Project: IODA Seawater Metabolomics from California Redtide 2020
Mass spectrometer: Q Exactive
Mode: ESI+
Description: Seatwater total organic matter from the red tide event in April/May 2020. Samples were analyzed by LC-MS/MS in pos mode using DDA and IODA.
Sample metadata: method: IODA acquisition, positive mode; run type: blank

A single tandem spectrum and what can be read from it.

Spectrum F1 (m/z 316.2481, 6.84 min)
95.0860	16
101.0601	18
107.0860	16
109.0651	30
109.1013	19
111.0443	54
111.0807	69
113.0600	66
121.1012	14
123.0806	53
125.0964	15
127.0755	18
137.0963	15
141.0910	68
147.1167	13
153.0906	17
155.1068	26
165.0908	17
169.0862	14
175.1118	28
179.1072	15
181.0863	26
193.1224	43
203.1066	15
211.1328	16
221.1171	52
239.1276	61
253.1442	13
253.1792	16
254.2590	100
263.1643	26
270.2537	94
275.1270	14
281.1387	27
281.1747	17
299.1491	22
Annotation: Tentative composition C17H34NO4+. This scan alone may not settle the call.
Peak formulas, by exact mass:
- m/z 169.0862 C9H13O3+
- m/z 165.0908 C10H13O2+
- m/z 155.1068 C9H15O2+
- m/z 153.0906 C9H13O2+
- m/z 147.1167 C11H15+
- m/z 141.0910 C8H13O2+
- m/z 127.0755 C7H11O2+
- m/z 125.0964 C8H13O+
- m/z 113.0600 C6H9O2+
- m/z 111.0807 C7H11O+
- m/z 111.0443 C6H7O2+
- m/z 109.1013 C8H13+
- m/z 109.0651 C7H9O+
- m/z 107.0860 C8H11+
- m/z 101.0601 C5H9O2+
- m/z 95.0860 C7H11+
